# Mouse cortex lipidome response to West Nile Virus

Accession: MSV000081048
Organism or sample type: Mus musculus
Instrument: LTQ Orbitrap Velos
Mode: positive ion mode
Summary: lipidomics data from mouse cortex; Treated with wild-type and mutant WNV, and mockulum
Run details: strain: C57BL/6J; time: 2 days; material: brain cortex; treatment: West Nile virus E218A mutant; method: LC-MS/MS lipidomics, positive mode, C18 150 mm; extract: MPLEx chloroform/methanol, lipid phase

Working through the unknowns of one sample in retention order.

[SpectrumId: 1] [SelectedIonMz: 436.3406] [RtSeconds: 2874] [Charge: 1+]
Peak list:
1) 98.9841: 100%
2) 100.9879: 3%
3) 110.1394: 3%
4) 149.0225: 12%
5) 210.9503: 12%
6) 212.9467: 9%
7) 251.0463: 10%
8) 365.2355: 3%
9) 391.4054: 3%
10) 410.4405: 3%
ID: Tentative composition C26H46NO4+. Much of the strong signal is not assigned to this ion.

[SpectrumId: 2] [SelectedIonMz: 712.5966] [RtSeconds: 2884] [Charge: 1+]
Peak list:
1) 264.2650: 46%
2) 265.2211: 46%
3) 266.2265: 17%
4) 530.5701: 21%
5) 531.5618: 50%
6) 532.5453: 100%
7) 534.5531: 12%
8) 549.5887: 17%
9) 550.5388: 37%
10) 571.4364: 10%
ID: Tentative composition C42H80NO7+. What was isolated is the M+2 isotope of that ion.

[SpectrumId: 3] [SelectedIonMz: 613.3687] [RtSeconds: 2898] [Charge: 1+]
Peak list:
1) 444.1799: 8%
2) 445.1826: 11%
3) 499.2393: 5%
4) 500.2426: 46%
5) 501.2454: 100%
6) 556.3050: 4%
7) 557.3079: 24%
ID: Tentative formulas, best first: C36H53O8+, score 0.08. Precursor loses C4H8 to 557.3079.

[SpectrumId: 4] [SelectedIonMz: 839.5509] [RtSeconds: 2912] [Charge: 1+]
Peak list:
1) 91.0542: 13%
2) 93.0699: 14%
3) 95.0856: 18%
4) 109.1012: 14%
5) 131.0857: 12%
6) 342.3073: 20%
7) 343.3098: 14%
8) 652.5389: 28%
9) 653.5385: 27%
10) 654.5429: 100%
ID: Small ions: 131.0857 C10H11+, 109.1012 C8H13+, 95.0856 C7H11+, 93.0699 C7H9+, 91.0542 C7H7+.

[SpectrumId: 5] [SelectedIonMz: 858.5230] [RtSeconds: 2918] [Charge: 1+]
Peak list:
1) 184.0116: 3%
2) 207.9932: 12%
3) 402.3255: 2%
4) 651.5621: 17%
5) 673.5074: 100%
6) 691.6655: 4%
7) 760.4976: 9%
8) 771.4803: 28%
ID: Tentatively the lipid PS 40:6 (C46H78NO10P, [M+Na]+). Another ion of the same compound would help confirm this.

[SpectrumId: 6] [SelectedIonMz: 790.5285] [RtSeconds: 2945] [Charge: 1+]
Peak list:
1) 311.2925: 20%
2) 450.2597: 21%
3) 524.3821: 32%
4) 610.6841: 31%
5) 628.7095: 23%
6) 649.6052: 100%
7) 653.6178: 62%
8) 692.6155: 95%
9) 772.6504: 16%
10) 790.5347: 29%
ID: Tentative composition C43H78NNaO8P+. Another ion of the same compound would help confirm this. Much of the strong signal is not assigned to this ion.

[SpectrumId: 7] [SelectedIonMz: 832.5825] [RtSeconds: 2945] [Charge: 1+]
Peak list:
1) 184.0007: 100% C3H7NO6P+
2) 461.3215: 15%
3) 523.3948: 17%
4) 548.3282: 17% C31H49O6P+•
5) 549.2437: 21%
6) 552.3740: 31% C35H53O3P+•
7) 650.7996: 16%
8) 726.0760: 25%
9) 734.6005: 54% C45H83O5P+•
10) 759.5767: 13%
ID: Tentatively the lipid PC 40:7 (C48H82NO8P, [M+H]+). This scan alone may not settle the call.

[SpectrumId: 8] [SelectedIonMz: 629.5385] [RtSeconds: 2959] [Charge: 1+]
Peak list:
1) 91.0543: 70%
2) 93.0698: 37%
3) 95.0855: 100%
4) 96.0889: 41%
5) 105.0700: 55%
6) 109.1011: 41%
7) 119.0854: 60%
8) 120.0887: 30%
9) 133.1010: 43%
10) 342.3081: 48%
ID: Tentative composition C41H71O4+.

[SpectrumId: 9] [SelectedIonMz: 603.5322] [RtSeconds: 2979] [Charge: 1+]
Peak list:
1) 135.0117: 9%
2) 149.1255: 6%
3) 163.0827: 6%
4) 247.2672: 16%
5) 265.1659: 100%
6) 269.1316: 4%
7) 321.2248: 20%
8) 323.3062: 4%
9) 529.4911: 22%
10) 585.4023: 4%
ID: The ion is C39H71O4+. This scan alone may not settle the call. Much of the strong signal is not assigned to this ion.

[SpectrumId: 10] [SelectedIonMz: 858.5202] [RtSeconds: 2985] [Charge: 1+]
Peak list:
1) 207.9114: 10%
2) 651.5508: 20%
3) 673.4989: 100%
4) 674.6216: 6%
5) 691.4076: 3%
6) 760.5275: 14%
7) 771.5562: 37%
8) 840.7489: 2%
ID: Tentative composition C46H78NNaO10P+. Another ion of the same compound would help confirm this.

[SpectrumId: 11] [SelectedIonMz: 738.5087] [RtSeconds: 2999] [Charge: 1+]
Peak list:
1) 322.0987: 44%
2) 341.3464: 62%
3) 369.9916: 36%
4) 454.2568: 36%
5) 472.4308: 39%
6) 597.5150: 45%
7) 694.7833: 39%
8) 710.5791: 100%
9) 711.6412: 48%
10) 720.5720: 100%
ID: The ion is C41H73NO8P+. This scan alone may not settle the call.

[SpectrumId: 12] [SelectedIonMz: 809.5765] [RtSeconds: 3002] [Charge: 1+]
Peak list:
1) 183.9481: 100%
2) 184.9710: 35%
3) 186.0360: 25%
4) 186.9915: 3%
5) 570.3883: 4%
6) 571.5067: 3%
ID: Tentative composition C45H82N2O8P+. Much of the strong signal is not assigned to this ion.

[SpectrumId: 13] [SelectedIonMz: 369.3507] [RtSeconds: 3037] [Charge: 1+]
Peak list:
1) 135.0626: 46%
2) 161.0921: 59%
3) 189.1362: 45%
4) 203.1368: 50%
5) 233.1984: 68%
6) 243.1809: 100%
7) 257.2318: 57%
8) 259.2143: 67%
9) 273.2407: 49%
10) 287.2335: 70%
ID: The ion is C27H45+. This scan alone may not settle the call. Much of the strong signal is not assigned to this ion.

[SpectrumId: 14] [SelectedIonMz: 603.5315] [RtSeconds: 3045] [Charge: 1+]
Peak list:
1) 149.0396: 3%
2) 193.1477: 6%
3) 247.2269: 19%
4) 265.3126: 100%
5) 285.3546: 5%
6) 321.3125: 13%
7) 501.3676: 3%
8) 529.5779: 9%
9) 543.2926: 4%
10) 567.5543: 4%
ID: Tentative composition C39H71O4+.

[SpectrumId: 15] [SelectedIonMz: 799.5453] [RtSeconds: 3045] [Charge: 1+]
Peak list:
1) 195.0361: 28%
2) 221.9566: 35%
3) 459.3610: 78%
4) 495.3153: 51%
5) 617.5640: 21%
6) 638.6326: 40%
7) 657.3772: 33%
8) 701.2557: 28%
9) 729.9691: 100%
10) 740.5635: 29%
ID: Tentative composition C44H80O10P+. Another ion of the same compound would help confirm this.

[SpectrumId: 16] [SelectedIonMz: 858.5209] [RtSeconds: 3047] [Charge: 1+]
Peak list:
1) 207.9745: 9%
2) 425.3127: 3%
3) 500.3229: 3%
4) 651.6340: 26%
5) 673.5504: 100% C44H74NaO3+
6) 691.7515: 7%
7) 760.5280: 17%
8) 770.9116: 4%
9) 771.6100: 47%
ID: Likely formula C46H78NO10P ([M+Na]+, ion C46H78NNaO10P+). Class: Glycerophospholipids. This scan alone may not settle the call.

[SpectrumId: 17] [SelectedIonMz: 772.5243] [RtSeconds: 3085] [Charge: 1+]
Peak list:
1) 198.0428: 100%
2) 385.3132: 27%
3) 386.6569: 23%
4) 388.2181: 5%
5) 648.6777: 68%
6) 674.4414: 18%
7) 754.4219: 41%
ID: The ion is C45H75NO7P+. This scan alone may not settle the call.

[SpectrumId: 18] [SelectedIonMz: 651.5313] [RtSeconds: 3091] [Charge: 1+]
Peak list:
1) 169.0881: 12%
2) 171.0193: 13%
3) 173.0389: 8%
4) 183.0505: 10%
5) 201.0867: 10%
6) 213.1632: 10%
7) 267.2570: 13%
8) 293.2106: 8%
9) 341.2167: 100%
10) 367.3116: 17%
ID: The ion is C43H71O4+. This scan alone may not settle the call. Much of the strong signal is not assigned to this ion.

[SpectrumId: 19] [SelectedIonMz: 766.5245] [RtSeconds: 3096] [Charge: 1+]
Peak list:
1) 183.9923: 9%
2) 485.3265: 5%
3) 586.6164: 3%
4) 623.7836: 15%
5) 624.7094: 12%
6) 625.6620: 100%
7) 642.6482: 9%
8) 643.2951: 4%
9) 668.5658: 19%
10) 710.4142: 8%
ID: Tentative composition C43H75NO8P+. What was isolated is the M+2 isotope of that ion.

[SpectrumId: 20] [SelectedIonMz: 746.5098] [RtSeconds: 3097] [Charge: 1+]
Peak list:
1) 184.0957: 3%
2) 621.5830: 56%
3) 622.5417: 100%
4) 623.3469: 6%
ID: Tentative composition C43H73NO7P+. This scan alone may not settle the call.

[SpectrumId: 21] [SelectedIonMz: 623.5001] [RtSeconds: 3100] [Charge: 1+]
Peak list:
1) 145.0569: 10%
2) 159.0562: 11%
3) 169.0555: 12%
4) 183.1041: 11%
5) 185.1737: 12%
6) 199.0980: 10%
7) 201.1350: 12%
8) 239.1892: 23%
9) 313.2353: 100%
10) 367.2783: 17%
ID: The ion is C41H67O4+. This scan alone may not settle the call.

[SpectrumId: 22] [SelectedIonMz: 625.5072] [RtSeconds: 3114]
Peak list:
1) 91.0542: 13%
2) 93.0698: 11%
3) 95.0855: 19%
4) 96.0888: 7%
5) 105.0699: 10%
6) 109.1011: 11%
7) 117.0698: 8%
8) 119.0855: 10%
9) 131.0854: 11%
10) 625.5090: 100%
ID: Tentative composition C41H67O4+.

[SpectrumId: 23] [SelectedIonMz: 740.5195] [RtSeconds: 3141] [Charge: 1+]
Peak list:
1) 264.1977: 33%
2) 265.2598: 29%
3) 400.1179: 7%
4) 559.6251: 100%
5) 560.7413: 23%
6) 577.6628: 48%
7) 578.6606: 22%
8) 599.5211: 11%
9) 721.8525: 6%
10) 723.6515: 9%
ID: Tentative composition C41H75NO8P+. Much of the strong signal is not assigned to this ion.

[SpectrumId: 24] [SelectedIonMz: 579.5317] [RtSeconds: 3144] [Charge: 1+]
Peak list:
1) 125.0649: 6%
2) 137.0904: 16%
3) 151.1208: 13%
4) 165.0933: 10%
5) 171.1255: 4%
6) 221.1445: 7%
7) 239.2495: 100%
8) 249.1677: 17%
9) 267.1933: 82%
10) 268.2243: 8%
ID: The ion is C37H71O4+. This scan alone may not settle the call.

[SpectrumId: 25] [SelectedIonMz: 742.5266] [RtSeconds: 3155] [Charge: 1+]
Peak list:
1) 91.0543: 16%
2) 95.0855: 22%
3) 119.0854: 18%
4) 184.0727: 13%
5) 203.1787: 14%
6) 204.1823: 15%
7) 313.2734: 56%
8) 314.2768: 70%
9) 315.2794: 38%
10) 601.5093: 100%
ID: Precursor loses C2H8NO4P to 601.5093. Small ions: 119.0854 C9H11+, 95.0855 C7H11+, 91.0543 C7H7+. Possible markers: 91.0543 (benzyl or tropylium).

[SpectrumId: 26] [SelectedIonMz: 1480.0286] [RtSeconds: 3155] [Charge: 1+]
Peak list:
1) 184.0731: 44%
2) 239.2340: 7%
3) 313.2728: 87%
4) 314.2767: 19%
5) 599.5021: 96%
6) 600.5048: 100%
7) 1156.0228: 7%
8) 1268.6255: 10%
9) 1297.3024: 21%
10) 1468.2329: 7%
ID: The ion is C82H149N2O16P2+. Another ion of the same compound would help confirm this. Much of the strong signal is not assigned to this ion.

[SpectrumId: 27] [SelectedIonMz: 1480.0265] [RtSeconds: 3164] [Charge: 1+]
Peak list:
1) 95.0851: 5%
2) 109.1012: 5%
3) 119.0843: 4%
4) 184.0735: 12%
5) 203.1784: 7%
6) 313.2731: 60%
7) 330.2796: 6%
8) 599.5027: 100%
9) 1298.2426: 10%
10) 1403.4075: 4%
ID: Tentative composition C82H149N2O16P2+. Another ion of the same compound would help confirm this. Much of the strong signal is not assigned to this ion.

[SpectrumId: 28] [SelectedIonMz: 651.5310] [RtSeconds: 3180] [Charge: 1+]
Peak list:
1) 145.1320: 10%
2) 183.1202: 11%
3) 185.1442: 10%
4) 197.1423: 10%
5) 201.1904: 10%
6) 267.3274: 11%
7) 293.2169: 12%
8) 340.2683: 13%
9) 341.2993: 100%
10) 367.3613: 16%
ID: The ion is C43H71O4+. This scan alone may not settle the call. Much of the strong signal is not assigned to this ion.

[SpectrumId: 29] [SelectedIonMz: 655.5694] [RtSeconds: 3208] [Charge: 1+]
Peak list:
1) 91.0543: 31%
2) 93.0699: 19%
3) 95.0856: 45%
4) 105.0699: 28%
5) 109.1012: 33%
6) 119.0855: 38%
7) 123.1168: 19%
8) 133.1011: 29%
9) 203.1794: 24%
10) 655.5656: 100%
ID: Small ions: 133.1011 C10H13+, 123.1168 C9H15+, 119.0855 C9H11+, 109.1012 C8H13+, 105.0699 C8H9+, 95.0856 C7H11+, 93.0699 C7H9+, 91.0543 C7H7+. Possible markers: 91.0543 (benzyl or tropylium).

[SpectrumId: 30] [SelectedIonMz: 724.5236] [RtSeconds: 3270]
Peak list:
1) 364.3389: 4%
2) 577.5963: 3%
3) 578.7562: 12%
4) 599.5823: 25%
5) 600.5040: 100%
6) 601.4731: 5% C38H66O3P+
ID: Probably PE 36:3, C41H76NO8P, as [M+H-H2O]+.

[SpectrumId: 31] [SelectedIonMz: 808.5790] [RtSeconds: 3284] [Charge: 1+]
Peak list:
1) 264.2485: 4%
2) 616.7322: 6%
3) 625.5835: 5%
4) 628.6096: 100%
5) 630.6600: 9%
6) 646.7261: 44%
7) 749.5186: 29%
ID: Tentative composition C44H84NNaO8P+.

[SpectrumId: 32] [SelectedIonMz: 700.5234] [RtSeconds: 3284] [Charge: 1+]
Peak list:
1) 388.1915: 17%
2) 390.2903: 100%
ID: The ion is C39H75NO7P+. Class: Glycerophospholipids. This scan alone may not settle the call.

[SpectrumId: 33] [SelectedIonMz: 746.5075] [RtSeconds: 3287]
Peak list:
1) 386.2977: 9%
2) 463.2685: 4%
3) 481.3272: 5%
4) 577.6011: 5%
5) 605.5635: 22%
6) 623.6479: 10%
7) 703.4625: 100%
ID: Tentative composition C41H74NNaO7P+.

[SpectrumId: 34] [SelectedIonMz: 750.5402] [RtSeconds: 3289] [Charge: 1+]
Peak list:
1) 361.3195: 28%
2) 364.3631: 49%
3) 365.3769: 14% C25H49O+
4) 387.3191: 7%
5) 390.2778: 100%
6) 391.3381: 31%
7) 626.5321: 20%
8) 652.8484: 5%
9) 732.6007: 7%
10) 733.6426: 38%
ID: Tentative composition C43H77NO7P+. Class: Glycerophospholipids.
